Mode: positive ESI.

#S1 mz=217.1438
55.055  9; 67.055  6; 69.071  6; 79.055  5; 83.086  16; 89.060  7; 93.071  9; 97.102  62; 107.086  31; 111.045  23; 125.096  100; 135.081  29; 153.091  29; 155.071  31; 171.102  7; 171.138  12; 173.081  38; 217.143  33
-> Tentatively 10-Methoxy-10-oxodecanoic acid, COC(=O)CCCCCCCCC(=O)O or a related isomer (C11H20O4, [M+H]+). Confidence 0.51. It comes off at 13.7 min.
Peak formulas, by exact mass: 55.055 = C4H7+ (C7H14O4 lost); 67.055 = C5H7+ (C6H14O4 lost); 69.071 = C5H9+ (C6H12O4 lost); 79.055 = C6H7+ (C5H14O4 lost); 83.086 = C6H11+ (C5H10O4 lost); 89.060 = C4H9O2+ (C7H12O2 lost); 93.071 = C7H9+ (C4H12O4 lost); 97.102 = C7H13+ (C4H8O4 lost); 107.086 = C8H11+ (C3H10O4 lost); 111.045 = C6H7O2+ (C5H14O2 lost); 125.096 = C8H13O+ (C3H8O3 lost); 135.081 = C9H11O+ (C2H10O3 lost); 153.091 = C9H13O2+ (C2H8O2 lost); 155.071 = C8H11O3+ (C3H10O lost); 171.102 = C9H15O3+ (C2H6O lost); 171.138 = C10H19O2+ (CH2O2 lost); 173.081 = C8H13O4+ (C3H8 lost); 217.143 = C11H21O4+ precursor

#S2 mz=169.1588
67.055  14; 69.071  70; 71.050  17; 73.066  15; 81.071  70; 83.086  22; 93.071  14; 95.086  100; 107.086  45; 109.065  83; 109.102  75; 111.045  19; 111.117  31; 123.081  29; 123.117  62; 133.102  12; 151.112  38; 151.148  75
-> Ion C11H21O+, likely [M+H]+ of C11H20O; structure open. Confidence 0.88. It comes off at 13.6 min.
Peak formulas, by exact mass: 67.055 = C5H7+ (C6H14O lost); 69.071 = C5H9+ (C6H12O lost); 71.050 = C4H7O+ (C7H14 lost); 73.066 = C4H9O+ (C7H12 lost); 81.071 = C6H9+ (C5H12O lost); 83.086 = C6H11+ (C5H10O lost); 95.086 = C7H11+ (C4H10O lost); 107.086 = C8H11+ (C3H10O lost); 109.102 = C8H13+ (C3H8O lost); 111.117 = C8H15+ (C3H6O lost); 123.117 = C9H15+ (C2H6O lost); 151.148 = C11H19+ (H2O lost)
Ranked candidates for C11H20O [M+H]+: 4,8-Dimethylnona-3,7-dien-2-ol, CC(C)=CCCC(C)=CC(C)O: 0.09; 5,7-dimethylnon-5-en-2-one, CCC(C)C=C(C)CCC(C)=O: 0.07; 6,8-dimethylnon-5-en-2-one, CC(=O)CCC=C(C)CC(C)C: 0.06; 5-methyldec-5-en-2-one, CCCCC=C(C)CCC(C)=O: 0.06; something else: 0.72

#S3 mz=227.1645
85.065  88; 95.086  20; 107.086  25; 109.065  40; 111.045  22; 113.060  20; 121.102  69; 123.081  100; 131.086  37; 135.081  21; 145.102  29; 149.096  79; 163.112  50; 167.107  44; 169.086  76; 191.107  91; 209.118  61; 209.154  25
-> Ion C13H23O3+, likely [M+H]+ of C13H22O3; structure open. Confidence 0.79. It comes off at 13.7 min.
Peak formulas, by exact mass: 85.065 = C5H9O+ (C8H14O2 lost); 95.086 = C7H11+ (C6H12O3 lost); 107.086 = C8H11+ (C5H12O3 lost); 109.065 = C7H9O+ (C6H14O2 lost); 111.045 = C6H7O2+ (C7H16O lost); 113.060 = C6H9O2+ (C7H14O lost); 121.102 = C9H13+ (C4H10O3 lost); 123.081 = C8H11O+ (C5H12O2 lost); 131.086 = C10H11+ (C3H12O3 lost); 145.102 = C11H13+ (C2H10O3 lost); 149.096 = C10H13O+ (C3H10O2 lost); 163.112 = C11H15O+ (C2H8O2 lost); 167.107 = C10H15O2+ (C3H8O lost); 169.086 = C9H13O3+ (C4H10 lost); 209.154 = C13H21O2+ (H2O lost)

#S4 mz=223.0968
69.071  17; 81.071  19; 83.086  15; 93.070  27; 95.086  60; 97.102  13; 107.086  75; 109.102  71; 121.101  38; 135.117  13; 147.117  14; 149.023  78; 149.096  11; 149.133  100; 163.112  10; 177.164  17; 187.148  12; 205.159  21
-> Ion C12H15O4+, likely [M+H]+ of C12H14O4; structure open. Confidence 0.99. It comes off at 13.7 min.
Peak formulas, by exact mass: 69.071 = C5H9+ (C7H6O4 lost); 81.071 = C6H9+ (C6H6O4 lost); 83.086 = C6H11+ (C6H4O4 lost); 93.070 = C7H9+ (C5H6O4 lost); 95.086 = C7H11+ (C5H4O4 lost); 107.086 = C8H11+ (C4H4O4 lost); 109.102 = C8H13+ (C4H2O4 lost); 121.101 = C9H13+ (C3H2O4 lost); 135.117 = C10H15+ (C2O4 lost); 149.023 = C8H5O3+ (C4H10O lost); 149.096 = C10H13O+ (C2H2O3 lost)

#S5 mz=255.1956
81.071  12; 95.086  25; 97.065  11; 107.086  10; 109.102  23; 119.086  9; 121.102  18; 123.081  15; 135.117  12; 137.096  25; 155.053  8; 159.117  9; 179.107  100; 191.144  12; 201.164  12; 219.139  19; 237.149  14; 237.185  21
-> Ion C15H27O3+, likely [M+H]+ of C15H26O3; structure open. Confidence 0.83. It comes off at 13.6 min.
Peak formulas, by exact mass: 81.071 = C6H9+ (C9H18O3 lost); 95.086 = C7H11+ (C8H16O3 lost); 97.065 = C6H9O+ (C9H18O2 lost); 107.086 = C8H11+ (C7H16O3 lost); 109.102 = C8H13+ (C7H14O3 lost); 119.086 = C9H11+ (C6H16O3 lost); 121.102 = C9H13+ (C6H14O3 lost); 123.081 = C8H11O+ (C7H16O2 lost); 135.117 = C10H15+ (C5H12O3 lost); 137.096 = C9H13O+ (C6H14O2 lost); 159.117 = C12H15+ (C3H12O3 lost); 191.144 = C13H19O+ (C2H8O2 lost); 201.164 = C15H21+ (3 H2O lost); 237.185 = C15H25O2+ (H2O lost)

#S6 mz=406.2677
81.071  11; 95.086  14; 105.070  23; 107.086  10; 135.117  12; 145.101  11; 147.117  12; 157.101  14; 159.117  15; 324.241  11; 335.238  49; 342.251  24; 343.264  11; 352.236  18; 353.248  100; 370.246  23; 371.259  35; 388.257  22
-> Composition C24H37O5+; not identified further. What was isolated is the M+1 isotope of that ion. It comes off at 13.7 min.

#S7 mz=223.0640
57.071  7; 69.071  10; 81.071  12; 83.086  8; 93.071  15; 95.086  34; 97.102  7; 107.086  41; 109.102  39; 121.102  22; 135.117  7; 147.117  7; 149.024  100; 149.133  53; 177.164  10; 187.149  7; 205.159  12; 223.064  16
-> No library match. Formula: undetermined. Low-mass fragments fit 107.086 C8H11+, 97.102 C7H13+, 95.086 C7H11+, 93.071 C7H9+, 83.086 C6H11+, 81.071 C6H9+, 69.071 C5H9+, 57.071 C4H9+. It comes off at 13.8 min.

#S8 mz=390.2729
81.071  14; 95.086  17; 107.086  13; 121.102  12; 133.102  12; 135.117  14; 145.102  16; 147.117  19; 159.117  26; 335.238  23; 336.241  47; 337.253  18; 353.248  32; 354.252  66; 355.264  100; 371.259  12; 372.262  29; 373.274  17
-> Ion C24H37O4+, likely [M+H]+ of C24H36O4; structure open. Likely class: Steroids and steroid derivatives. What was isolated is the M+1 isotope of that ion. Confidence 0.77. It comes off at 13.8 min.

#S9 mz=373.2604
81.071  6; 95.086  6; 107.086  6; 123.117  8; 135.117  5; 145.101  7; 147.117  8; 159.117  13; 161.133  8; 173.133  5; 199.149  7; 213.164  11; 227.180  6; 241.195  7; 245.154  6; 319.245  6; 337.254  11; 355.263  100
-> Ion formula probably C20H37O6+. Another ion of the same compound would help confirm this. Much of the strong signal is not assigned to this ion. It comes off at 13.7 min.

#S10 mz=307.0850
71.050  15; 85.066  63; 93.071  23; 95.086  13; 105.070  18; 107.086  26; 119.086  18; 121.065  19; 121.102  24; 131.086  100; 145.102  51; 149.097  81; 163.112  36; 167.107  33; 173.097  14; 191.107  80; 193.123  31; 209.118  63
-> Ion formula probably C12H19O7S+. Confidence 0.55. It comes off at 13.8 min.
Peak formulas, by exact mass: 71.050 = C4H7O+; 85.066 = C5H9O+; 93.071 = C7H9+; 95.086 = C7H11+; 105.070 = C8H9+; 107.086 = C8H11+ (C4H8O7S lost); 119.086 = C9H11+ (C3H8O7S lost); 121.065 = C8H9O+ (C4H10O6S lost); 121.102 = C9H13+ (C3H6O7S lost); 131.086 = C10H11+ (C2H8O7S lost); 145.102 = C11H13+ (CH6O7S lost); 149.097 = C10H13O+ (C2H6O6S lost); 163.112 = C11H15O+ (CH4O6S lost); 167.107 = C10H15O2+ (C2H4O5S lost); 209.118 = C12H17O3+ (H2O4S lost)
Ranked candidates for C12H18O7S [M+H]+: Sulfo jasmonate, O=C(O)CC1CCC(=O)C1CC=CCCOS(=O)(=O)O: 0.24; CC(C=CCC1C(=O)CCC1CC(=O)O)OS(=O)(=O)O: 0.06; something else: 0.70

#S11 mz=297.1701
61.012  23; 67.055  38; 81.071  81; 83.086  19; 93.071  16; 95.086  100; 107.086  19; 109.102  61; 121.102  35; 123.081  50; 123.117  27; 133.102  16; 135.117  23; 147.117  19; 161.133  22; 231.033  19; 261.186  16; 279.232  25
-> Composition C16H25O5+; not identified further. This scan alone may not settle the call. Confidence 0.95. It comes off at 13.9 min.
Peak formulas, by exact mass: 67.055 = C5H7+; 81.071 = C6H9+; 83.086 = C6H11+; 93.071 = C7H9+; 95.086 = C7H11+; 107.086 = C8H11+ (C8H14O5 lost); 109.102 = C8H13+ (C8H12O5 lost); 121.102 = C9H13+ (C7H12O5 lost); 123.081 = C8H11O+ (C8H14O4 lost); 123.117 = C9H15+ (C7H10O5 lost); 133.102 = C10H13+ (C6H12O5 lost); 135.117 = C10H15+ (C6H10O5 lost); 147.117 = C11H15+ (C5H10O5 lost); 161.133 = C12H17+ (C4H8O5 lost)

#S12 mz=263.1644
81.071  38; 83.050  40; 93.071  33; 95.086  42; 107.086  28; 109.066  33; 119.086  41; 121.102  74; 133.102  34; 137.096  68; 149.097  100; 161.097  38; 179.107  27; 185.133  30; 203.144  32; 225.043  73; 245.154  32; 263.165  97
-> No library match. Formula: undetermined. Mass differences fit H2O to 245.154, C2H4O2 to 203.144. Low-mass fragments fit 133.102 C10H13+, 121.102 C9H13+, 119.086 C9H11+, 109.066 C7H9O+, 107.086 C8H11+, 95.086 C7H11+, 93.071 C7H9+, 83.050 C5H7O+, 81.071 C6H9+. It comes off at 13.8 min.

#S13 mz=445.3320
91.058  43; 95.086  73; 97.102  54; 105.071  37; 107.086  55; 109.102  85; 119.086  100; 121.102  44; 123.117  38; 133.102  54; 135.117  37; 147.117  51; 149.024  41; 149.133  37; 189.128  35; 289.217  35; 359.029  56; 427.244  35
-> Ion C28H45O4+, likely [M+H]+ of C28H44O4; structure open. Confidence 0.82. It comes off at 13.7 min.
Peak formulas, by exact mass: 95.086 = C7H11+; 97.102 = C7H13+; 105.071 = C8H9+; 107.086 = C8H11+; 109.102 = C8H13+; 119.086 = C9H11+; 121.102 = C9H13+; 123.117 = C9H15+; 133.102 = C10H13+; 135.117 = C10H15+; 147.117 = C11H15+; 149.024 = C8H5O3+; 149.133 = C11H17+; 189.128 = C13H17O+; 289.217 = C19H29O2+ (C9H16O2 lost)

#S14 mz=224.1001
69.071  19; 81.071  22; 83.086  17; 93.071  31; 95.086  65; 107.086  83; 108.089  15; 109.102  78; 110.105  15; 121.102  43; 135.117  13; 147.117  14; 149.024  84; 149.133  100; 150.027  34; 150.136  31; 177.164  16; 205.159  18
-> Ion C12H15O4+, likely [M+H]+ of C12H14O4; structure open. What was isolated is the M+1 isotope of that ion. Confidence 0.92. It comes off at 13.8 min.

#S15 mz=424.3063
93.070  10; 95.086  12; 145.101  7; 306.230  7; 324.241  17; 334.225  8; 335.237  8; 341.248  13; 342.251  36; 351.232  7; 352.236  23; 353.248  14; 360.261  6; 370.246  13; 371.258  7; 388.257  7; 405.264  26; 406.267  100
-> Ion C24H42NO5+, likely [M+NH4]+ of C24H38O5; structure open. Much of the strong signal is not assigned to this ion. It comes off at 13.9 min.

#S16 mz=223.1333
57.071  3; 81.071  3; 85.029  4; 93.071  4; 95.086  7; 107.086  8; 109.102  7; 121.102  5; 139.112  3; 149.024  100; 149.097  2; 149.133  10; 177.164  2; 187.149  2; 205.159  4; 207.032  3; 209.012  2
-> Ion C13H19O3+, likely [M+H]+ of C13H18O3; structure open. Much of the strong signal is not assigned to this ion. It comes off at 13.8 min.

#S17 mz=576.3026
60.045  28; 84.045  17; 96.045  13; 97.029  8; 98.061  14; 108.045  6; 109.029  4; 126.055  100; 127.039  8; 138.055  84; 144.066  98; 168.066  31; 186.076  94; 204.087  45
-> Ion formula probably C27H46NO12+. Confidence 0.75. It comes off at 13.8 min.
Peak formulas, by exact mass: 60.045 = C2H6NO+; 84.045 = C4H6NO+; 96.045 = C5H6NO+; 97.029 = C5H5O2+; 98.061 = C5H8NO+; 108.045 = C6H6NO+; 126.055 = C6H8NO2+; 127.039 = C6H7O3+; 138.055 = C7H8NO2+; 144.066 = C6H10NO3+; 168.066 = C8H10NO3+; 186.076 = C8H12NO4+; 204.087 = C8H14NO5+

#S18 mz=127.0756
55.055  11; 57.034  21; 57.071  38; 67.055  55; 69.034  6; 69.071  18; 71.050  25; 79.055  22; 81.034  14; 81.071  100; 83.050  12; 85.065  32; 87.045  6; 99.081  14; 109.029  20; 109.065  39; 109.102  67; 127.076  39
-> Ion C7H11O2+, likely [M+H]+ of C7H10O2; structure open. Confidence 0.85. It comes off at 13.6 min.
Peak formulas, by exact mass: 55.055 = C4H7+ (C3H4O2 lost); 57.034 = C3H5O+ (C4H6O lost); 57.071 = C4H9+ (C3H2O2 lost); 67.055 = C5H7+ (C2H4O2 lost); 69.034 = C4H5O+ (C3H6O lost); 69.071 = C5H9+ (C2H2O2 lost); 71.050 = C4H7O+ (C3H4O lost); 79.055 = C6H7+ (CH4O2 lost); 81.034 = C5H5O+ (C2H6O lost); 81.071 = C6H9+ (CH2O2 lost); 83.050 = C5H7O+ (C2H4O lost); 85.065 = C5H9O+ (C2H2O lost); 87.045 = C4H7O2+ (C3H4 lost); 99.081 = C6H11O+ (CO lost); 109.065 = C7H9O+ (H2O lost); 127.076 = C7H11O2+ precursor

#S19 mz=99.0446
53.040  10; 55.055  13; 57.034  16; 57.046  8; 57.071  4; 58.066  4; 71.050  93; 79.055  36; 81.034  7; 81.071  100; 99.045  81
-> Composition C5H7O2+; not identified further. It comes off at 13.7 min.

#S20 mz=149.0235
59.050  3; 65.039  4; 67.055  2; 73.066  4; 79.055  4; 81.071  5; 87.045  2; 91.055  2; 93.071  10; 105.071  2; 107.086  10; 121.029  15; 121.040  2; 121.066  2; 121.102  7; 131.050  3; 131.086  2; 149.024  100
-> Composition C8H5O3+; not identified further. This scan alone may not settle the call. It comes off at 13.7 min.

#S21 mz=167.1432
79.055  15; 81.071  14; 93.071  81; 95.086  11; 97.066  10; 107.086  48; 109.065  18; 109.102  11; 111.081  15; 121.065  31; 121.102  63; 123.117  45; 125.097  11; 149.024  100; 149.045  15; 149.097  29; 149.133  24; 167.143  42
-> Composition C11H19O+; not identified further. Confidence 1.00. It comes off at 13.8 min.
Peak formulas, by exact mass: 79.055 = C6H7+ (C5H12O lost); 81.071 = C6H9+ (C5H10O lost); 93.071 = C7H9+ (C4H10O lost); 95.086 = C7H11+ (C4H8O lost); 97.066 = C6H9O+ (C5H10 lost); 107.086 = C8H11+ (C3H8O lost); 109.065 = C7H9O+ (C4H10 lost); 109.102 = C8H13+ (C3H6O lost); 111.081 = C7H11O+ (C4H8 lost); 121.102 = C9H13+ (C2H6O lost); 123.117 = C9H15+ (C2H4O lost); 125.097 = C8H13O+ (C3H6 lost); 149.133 = C11H17+ (H2O lost); 167.143 = C11H19O+ precursor

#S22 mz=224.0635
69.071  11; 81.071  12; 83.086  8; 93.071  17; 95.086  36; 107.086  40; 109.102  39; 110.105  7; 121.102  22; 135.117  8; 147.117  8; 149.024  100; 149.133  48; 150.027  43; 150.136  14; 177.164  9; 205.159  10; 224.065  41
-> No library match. Formula: undetermined. It comes off at 13.8 min.

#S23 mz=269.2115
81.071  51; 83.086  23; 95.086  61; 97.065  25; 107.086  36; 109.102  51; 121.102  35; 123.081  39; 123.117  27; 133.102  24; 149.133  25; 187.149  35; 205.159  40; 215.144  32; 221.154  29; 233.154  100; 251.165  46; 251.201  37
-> Ion formula probably C16H29O3+. Confidence 0.89. It comes off at 13.8 min.
Peak formulas, by exact mass: 81.071 = C6H9+ (C10H20O3 lost); 83.086 = C6H11+ (C10H18O3 lost); 95.086 = C7H11+ (C9H18O3 lost); 97.065 = C6H9O+ (C10H20O2 lost); 107.086 = C8H11+ (C8H18O3 lost); 109.102 = C8H13+ (C8H16O3 lost); 121.102 = C9H13+ (C7H16O3 lost); 123.081 = C8H11O+ (C8H18O2 lost); 123.117 = C9H15+ (C7H14O3 lost); 133.102 = C10H13+ (C6H16O3 lost); 149.133 = C11H17+ (C5H12O3 lost); 187.149 = C14H19+ (C2H10O3 lost); 205.159 = C14H21O+ (C2H8O2 lost); 221.154 = C14H21O2+ (C2H8O lost); 251.201 = C16H27O2+ (H2O lost)

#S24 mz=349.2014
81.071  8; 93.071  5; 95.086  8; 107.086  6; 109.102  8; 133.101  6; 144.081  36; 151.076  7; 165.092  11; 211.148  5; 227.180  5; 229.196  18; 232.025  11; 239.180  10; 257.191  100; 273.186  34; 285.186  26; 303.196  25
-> Ion C20H29O5+, likely [M+H]+ of C20H28O5; structure open. Confidence 0.81. It comes off at 13.6 min.
Peak formulas, by exact mass: 81.071 = C6H9+; 93.071 = C7H9+; 95.086 = C7H11+; 107.086 = C8H11+; 109.102 = C8H13+; 133.101 = C10H13+; 151.076 = C9H11O2+ (C11H18O3 lost); 165.092 = C10H13O2+ (C10H16O3 lost); 211.148 = C16H19+ (C4H10O5 lost); 227.180 = C17H23+ (C3H6O5 lost); 229.196 = C17H25+ (C3H4O5 lost); 239.180 = C18H23+ (C2H6O5 lost); 257.191 = C18H25O+ (C2H4O4 lost); 273.186 = C18H25O2+ (C2H4O3 lost); 285.186 = C19H25O2+ (CH2O2 + H2O lost); 303.196 = C19H27O3+ (CH2O2 lost)

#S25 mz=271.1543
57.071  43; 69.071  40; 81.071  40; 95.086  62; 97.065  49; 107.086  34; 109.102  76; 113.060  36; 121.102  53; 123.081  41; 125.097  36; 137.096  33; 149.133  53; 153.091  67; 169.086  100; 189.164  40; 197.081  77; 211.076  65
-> Ion C14H23O5+, likely [M+H]+ of C14H22O5; structure open. Confidence 0.78. It comes off at 13.7 min.
Peak formulas, by exact mass: 57.071 = C4H9+; 69.071 = C5H9+; 81.071 = C6H9+ (C8H14O5 lost); 95.086 = C7H11+ (C7H12O5 lost); 97.065 = C6H9O+ (C8H14O4 lost); 107.086 = C8H11+ (C6H12O5 lost); 109.102 = C8H13+ (C6H10O5 lost); 113.060 = C6H9O2+ (C8H14O3 lost); 121.102 = C9H13+ (C5H10O5 lost); 123.081 = C8H11O+ (C6H12O4 lost); 125.097 = C8H13O+ (C6H10O4 lost); 137.096 = C9H13O+ (C5H10O4 lost); 149.133 = C11H17+ (C3H6O5 lost); 153.091 = C9H13O2+ (C5H10O3 lost); 169.086 = C9H13O3+ (C5H10O2 lost); 197.081 = C10H13O4+ (C4H10O lost)

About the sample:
Organism: Mus musculus
Acquired on: Q-Exactive
Study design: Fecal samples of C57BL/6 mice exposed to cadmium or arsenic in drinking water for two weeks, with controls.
Run details: time: 2 weeks exposure; method: nanoLC Q-Exactive positive DDA; material: feces; strain: C57BL/6; medium: drinking water
Project: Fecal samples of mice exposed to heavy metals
